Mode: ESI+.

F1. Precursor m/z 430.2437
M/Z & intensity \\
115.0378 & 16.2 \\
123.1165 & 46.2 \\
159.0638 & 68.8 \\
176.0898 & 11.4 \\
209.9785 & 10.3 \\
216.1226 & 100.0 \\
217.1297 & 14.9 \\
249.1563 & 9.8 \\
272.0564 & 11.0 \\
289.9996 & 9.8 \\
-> Best ion formula, uncertain: C21H36NO8+. This scan alone may not settle the call. Estimated probability 0.82. Retention 3.3 min.
Annotated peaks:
  216.1226 = C10H18NO4+
  123.1165 = C9H15+

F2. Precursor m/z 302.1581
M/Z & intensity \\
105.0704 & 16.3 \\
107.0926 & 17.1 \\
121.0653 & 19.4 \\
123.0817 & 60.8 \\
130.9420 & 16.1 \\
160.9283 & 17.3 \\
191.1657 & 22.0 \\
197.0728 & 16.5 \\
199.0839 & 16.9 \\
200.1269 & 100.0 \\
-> Fragments with one fitting formula: 123.0817 C8H11O+, 105.0704 C8H9+. Ranked ion formulas (unconfirmed): C14H24NO6+ (score 0.27, explains 53%). Retention 3.8 min.

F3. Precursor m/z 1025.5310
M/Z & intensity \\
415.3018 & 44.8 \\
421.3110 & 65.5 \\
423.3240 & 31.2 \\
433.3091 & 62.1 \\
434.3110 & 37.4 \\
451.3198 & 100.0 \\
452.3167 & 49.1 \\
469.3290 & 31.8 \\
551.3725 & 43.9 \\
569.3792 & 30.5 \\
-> Likely formula C52H80O20 ([M+H]+, ion C52H81O20+). Estimated probability 0.78. Retention 5.2 min.
Annotated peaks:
  469.3290 = C30H45O4+
  452.3167 = C26H44O6+•
  451.3198 = C30H43O3+
  433.3091 = C30H41O2+
  423.3240 = C29H43O2+
  421.3110 = C29H41O2+
  415.3018 = C30H39O+

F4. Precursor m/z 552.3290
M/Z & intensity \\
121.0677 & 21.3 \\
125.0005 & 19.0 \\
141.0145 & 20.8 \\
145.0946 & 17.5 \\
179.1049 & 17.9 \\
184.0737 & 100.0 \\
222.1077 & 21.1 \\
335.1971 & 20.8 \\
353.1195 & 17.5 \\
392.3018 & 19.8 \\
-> Best ion formula, uncertain: C26H51NO9P+. Retention 5.0 min.

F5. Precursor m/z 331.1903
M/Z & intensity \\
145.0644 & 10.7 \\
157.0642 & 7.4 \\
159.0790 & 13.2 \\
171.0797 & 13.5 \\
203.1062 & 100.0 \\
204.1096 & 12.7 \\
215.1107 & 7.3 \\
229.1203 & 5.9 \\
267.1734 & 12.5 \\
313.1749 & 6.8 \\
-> Tentatively 15-Hydroxy-7-oxodehydroabietic acid, CC(C)(O)c1ccc2c(c1)C(=O)CC1C(C)(C(=O)O)CCCC21C (C20H26O4, [M+H]+). Likely class: Prenol lipids. Estimated probability 0.57. Retention 4.6 min.
Annotated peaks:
  267.1734 = C19H23O+ (loss of CH2O2 + H2O)
  203.1062 = C13H15O2+
  171.0797 = C12H11O+
  157.0642 = C11H9O+
  145.0644 = C10H9O+
Possible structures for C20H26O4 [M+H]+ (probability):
  0.57 15-Hydroxy-7-oxodehydroabietic acid, CC(C)(O)c1ccc2c(c1)C(=O)CC1C(C)(C(=O)O)CCCC21C
  0.43 other

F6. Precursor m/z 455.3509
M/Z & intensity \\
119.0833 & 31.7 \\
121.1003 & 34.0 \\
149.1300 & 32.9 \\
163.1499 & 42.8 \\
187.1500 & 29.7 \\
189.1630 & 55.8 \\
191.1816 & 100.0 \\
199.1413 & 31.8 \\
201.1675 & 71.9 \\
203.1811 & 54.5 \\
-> Likely formula C30H46O3 ([M+H]+, ion C30H47O3+). Some main peaks are unassigned, so the spectrum may be mixed. Retention 5.7 min.

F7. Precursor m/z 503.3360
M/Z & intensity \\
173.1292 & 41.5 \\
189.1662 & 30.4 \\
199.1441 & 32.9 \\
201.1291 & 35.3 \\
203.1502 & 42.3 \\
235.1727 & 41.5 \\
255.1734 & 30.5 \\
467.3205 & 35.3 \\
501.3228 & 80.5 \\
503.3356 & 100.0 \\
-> No annotation. Retention 4.6 min.

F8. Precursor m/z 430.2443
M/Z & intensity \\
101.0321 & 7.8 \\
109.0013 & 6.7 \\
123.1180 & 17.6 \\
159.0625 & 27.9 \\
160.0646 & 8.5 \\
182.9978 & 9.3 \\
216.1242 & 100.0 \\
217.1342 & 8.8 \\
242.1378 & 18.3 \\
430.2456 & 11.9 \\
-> Best ion formula, uncertain: C21H36NO8+. This scan alone may not settle the call. Estimated probability 0.82. Retention 3.3 min.
Annotated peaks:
  430.2456 = C21H36NO8+ precursor
  242.1378 = C12H20NO4+
  216.1242 = C10H18NO4+
  123.1180 = C9H15+

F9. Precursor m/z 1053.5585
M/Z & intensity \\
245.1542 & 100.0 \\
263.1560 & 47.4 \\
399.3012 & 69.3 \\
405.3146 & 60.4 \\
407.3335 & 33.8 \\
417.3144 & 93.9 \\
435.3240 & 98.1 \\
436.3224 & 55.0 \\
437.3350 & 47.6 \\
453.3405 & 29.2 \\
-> Best ion formula, uncertain: C54H85O20+. Estimated probability 0.60. Retention 5.6 min.
Annotated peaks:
  453.3405 = C23H49O8+
  435.3240 = C30H43O2+
  417.3144 = C30H41O+
  407.3335 = C29H43O+
  405.3146 = C29H41O+
  245.1542 = C16H21O2+

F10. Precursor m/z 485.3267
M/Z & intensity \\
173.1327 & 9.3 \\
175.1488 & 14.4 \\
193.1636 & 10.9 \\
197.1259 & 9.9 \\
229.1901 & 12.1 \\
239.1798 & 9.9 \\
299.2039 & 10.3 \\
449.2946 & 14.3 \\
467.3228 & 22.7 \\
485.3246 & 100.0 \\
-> Fragments with one fitting formula: 173.1327 C13H17+. Retention 5.8 min.

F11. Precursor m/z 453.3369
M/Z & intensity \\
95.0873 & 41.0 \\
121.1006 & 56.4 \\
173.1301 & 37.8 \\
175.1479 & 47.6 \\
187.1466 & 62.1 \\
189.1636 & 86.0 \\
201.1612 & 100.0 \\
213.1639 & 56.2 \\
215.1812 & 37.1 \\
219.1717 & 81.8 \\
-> Composition C30H45O3+; not identified further. Some main peaks are unassigned, so the spectrum may be mixed. Retention 5.2 min.

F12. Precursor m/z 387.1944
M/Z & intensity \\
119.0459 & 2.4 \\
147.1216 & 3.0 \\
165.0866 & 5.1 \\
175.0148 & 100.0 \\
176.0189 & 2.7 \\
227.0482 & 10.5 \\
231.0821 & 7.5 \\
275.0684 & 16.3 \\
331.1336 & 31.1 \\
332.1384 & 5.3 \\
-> Best ion formula, uncertain: C19H32O6P+. Estimated probability 0.66. Retention 5.3 min.
Annotated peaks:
  275.0684 = C11H16O6P+
  227.0482 = C10H12O4P+
  175.0148 = C6H8O4P+
Possible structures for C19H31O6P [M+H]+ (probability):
  0.18 CC(C)(C)c1ccc(OP2(=O)OCC(CO)(CO)CO2)c(C(C)(C)C)c1 (in silico)
  0.82 other

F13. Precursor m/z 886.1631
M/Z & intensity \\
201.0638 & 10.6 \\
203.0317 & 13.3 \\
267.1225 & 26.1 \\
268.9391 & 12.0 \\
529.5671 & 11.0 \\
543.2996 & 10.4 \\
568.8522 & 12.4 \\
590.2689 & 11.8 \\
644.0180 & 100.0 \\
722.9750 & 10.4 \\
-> Likely formula C29H42N7O17P3S ([M+H]+, ion C29H43N7O17P3S+). Retention 2.9 min.

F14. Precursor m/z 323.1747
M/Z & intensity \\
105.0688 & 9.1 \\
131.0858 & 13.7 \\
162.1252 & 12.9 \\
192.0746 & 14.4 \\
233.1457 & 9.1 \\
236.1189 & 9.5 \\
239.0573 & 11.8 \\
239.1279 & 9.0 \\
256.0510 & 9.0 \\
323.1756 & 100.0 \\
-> Composition C20H23N2O2+; not identified further. This scan alone may not settle the call. Retention 2.4 min.

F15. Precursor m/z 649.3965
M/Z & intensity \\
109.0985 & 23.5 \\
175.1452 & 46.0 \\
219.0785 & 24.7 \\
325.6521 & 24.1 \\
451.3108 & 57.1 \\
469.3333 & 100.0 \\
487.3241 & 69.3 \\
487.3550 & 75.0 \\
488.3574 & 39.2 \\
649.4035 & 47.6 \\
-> Best ion formula, uncertain: C36H57O10+. This scan alone may not settle the call. Retention 4.5 min.

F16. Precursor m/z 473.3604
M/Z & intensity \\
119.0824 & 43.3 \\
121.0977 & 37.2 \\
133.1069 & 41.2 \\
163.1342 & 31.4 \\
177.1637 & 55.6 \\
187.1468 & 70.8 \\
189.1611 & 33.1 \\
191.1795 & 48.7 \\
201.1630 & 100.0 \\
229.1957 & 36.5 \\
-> Composition C30H49O4+; not identified further. Some main peaks are unassigned, so the spectrum may be mixed. Retention 4.9 min.

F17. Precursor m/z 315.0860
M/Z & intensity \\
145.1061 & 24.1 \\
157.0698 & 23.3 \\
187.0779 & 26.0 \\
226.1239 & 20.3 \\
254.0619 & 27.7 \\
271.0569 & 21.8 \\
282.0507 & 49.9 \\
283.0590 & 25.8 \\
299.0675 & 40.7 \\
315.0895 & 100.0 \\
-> Mass differences fit CH4O to 283.0590. Retention 4.7 min.

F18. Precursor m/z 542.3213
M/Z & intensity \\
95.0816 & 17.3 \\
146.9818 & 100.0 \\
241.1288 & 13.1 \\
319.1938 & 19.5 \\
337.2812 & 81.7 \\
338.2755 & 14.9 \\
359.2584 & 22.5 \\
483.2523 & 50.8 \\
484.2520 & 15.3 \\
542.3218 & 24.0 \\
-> A weak lead: LPC 18:2, C26H50NO7P, [M+Na]+. Estimated probability 0.58. Retention 5.8 min.
Annotated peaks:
  542.3218 = C26H50NNaO7P+ precursor
  483.2523 = C23H41NaO7P+ (loss of C3H9N)
  146.9818 = C2H5NaO4P+

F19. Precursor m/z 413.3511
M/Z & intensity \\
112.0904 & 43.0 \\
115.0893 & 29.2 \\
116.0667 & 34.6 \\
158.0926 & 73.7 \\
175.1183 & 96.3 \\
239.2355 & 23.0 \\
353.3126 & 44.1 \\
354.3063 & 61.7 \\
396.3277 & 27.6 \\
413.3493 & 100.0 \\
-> Composition C22H45N4O3+; not identified further. This scan alone may not settle the call. Retention 5.9 min.

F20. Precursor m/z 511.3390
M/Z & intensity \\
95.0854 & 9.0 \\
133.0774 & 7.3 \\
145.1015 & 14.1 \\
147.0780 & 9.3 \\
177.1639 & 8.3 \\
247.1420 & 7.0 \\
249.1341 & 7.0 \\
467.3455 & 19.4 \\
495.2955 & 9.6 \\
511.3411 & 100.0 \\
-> Fragments with one fitting formula: 145.1015 C11H13+, 95.0854 C7H11+. Retention 5.2 min.

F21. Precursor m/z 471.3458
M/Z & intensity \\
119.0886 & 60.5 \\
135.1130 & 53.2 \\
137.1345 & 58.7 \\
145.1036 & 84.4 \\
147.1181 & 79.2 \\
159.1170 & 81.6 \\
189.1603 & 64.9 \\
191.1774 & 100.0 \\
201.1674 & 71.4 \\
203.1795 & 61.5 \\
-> Composition C30H47O4+; not identified further. Some main peaks are unassigned, so the spectrum may be mixed. Retention 4.8 min.

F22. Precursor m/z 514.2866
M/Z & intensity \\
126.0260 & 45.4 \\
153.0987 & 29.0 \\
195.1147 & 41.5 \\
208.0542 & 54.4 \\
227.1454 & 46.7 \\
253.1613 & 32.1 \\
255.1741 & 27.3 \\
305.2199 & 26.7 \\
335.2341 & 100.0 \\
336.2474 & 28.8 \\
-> Best ion formula, uncertain: C26H44NO7S+. This scan alone may not settle the call. Estimated probability 0.81. Retention 3.9 min.
Annotated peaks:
  255.1741 = C18H23O+
  253.1613 = C15H25OS+
  227.1454 = C13H23OS+
  208.0542 = C11H12O2S+•
Possible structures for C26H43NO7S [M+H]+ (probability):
  0.10 7-oxo-taurodeoxycholate, CC(CCC(=O)NCCS(=O)(=O)O)C1CCC2C3C(=O)CC4CC(O)CCC4(C)C3CC(O)C12C
  0.90 other

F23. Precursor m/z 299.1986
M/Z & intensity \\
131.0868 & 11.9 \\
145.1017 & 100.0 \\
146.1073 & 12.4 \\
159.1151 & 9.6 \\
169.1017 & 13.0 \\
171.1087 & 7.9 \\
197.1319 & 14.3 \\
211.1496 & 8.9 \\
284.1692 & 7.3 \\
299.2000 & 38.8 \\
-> Best ion formula, uncertain: C20H27O2+. Estimated probability 0.64. Retention 5.1 min.
Annotated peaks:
  299.2000 = C20H27O2+ precursor
  211.1496 = C16H19+ (loss of C4H8O2)
  197.1319 = C15H17+
  169.1017 = C13H13+
  145.1017 = C11H13+
  131.0868 = C10H11+

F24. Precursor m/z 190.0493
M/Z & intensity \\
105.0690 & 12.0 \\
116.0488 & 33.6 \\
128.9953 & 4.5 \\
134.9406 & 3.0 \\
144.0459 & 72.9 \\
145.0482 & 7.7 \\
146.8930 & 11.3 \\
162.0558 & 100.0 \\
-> Mass differences fit CO to 162.0558, C2H2O3 to 116.0488. Retention 1.2 min.

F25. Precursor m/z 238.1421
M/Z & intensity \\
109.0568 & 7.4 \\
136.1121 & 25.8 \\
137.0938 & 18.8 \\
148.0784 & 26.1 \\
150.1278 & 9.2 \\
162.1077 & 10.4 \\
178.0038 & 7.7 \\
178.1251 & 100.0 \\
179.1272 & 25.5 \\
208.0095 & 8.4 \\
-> Composition C13H20NO3+; not identified further. This scan alone may not settle the call. Some main peaks are unassigned, so the spectrum may be mixed. Retention 4.6 min.

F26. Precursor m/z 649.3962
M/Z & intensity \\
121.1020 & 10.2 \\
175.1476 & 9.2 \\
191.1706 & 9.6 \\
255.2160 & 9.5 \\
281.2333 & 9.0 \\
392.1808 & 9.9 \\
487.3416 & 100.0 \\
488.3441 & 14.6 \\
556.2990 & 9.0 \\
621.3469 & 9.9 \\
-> Best ion formula, uncertain: C36H57O10+. This scan alone may not settle the call. Estimated probability 0.80. Retention 4.4 min.
Annotated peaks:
  487.3416 = C30H47O5+
  175.1476 = C13H19+
  121.1020 = C9H13+
Possible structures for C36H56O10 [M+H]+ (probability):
  0.05 CC1CCC2(C(=O)OC3OC(CO)C(O)C(O)C3O)CCC3(C)C(=CCC4C5(C)CC(O)C(=O)C(C)(C)C5CCC43C)C2C1(C)O
  0.05 CC1(C(=O)OC2OC(CO)C(O)C(O)C2O)CCC2(C)CCC3(C)C(=CC(=O)C4C5(C)CCC(O)C(C)(C)C5CC(O)C43C)C2C1
  0.90 other

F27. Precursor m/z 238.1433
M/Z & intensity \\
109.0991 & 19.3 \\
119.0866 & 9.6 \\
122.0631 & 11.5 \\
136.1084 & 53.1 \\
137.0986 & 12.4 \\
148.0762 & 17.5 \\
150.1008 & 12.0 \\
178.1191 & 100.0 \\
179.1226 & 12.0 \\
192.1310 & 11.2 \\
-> Composition C13H20NO3+; not identified further. This scan alone may not settle the call. Some main peaks are unassigned, so the spectrum may be mixed. Retention 4.7 min.

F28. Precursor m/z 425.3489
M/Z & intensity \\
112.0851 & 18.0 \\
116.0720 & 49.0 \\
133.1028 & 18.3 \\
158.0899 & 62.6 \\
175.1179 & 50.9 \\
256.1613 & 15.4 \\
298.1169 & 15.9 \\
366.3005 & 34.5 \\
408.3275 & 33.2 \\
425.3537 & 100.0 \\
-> No confident match or formula. Retention 5.8 min.

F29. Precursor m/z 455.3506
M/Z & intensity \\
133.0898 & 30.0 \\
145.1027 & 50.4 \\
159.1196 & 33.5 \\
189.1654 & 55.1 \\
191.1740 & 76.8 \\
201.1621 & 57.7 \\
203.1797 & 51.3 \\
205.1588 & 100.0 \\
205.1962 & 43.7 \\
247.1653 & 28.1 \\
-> Composition C30H47O3+; not identified further. Some main peaks are unassigned, so the spectrum may be mixed. Retention 5.4 min.

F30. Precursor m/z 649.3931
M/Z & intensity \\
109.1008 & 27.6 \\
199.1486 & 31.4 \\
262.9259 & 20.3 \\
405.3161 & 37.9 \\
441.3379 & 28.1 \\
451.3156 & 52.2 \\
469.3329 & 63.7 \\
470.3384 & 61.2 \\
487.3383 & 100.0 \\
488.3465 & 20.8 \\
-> Best ion formula, uncertain: C36H57O10+. Retention 4.5 min.

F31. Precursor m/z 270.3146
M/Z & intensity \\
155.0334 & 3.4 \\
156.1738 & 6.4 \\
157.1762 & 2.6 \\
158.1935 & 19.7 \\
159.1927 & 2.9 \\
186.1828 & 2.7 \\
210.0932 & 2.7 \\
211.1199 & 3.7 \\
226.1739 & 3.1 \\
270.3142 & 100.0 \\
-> Composition C18H40N+; not identified further. This scan alone may not settle the call. Retention 5.8 min.

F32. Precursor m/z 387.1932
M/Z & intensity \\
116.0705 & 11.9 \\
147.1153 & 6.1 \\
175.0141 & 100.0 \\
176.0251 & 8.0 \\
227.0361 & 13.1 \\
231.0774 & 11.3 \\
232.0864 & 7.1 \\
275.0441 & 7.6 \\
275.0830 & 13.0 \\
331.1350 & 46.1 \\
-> Best ion formula, uncertain: C21H27N2O5+. Estimated probability 0.60. Retention 5.3 min.
Annotated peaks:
  231.0774 = C12H11N2O3+
  116.0705 = C5H10NO2+

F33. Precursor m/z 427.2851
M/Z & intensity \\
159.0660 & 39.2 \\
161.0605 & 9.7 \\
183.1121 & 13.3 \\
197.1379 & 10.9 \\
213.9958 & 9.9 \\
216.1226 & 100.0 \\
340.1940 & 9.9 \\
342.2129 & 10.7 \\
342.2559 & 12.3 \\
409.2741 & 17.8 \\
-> Mass differences fit H2O to 409.2741. Retention 3.3 min.

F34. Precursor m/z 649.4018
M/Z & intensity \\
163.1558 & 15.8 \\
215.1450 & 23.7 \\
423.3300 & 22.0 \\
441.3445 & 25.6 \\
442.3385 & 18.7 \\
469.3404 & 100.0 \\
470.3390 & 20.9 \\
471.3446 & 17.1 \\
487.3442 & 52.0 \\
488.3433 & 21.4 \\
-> Mass differences fit C6H12O6 to 469.3404. Fragments with one fitting formula: 163.1558 C6H19N4O+. Retention 4.2 min.

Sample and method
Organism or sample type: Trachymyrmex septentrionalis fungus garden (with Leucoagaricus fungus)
MS platform: maXis
Study design: Fungus gardens of the ant Trachymyrmex septentrionalis were collected from colonies at several sites and extracted with dichloromethane-methanol. The study is a survey of fungus garden chemistry by LC-MS/MS, with solvent blanks and standard mixes as controls.
Material: fungus garden
Setting: North Carolina (colony collection site)
Method: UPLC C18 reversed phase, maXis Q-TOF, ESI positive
Health: healthy
Latitude and longitude as deposited: 34.41 N, 78.98 W
Extract: dichloromethane-methanol 2:1
Dataset: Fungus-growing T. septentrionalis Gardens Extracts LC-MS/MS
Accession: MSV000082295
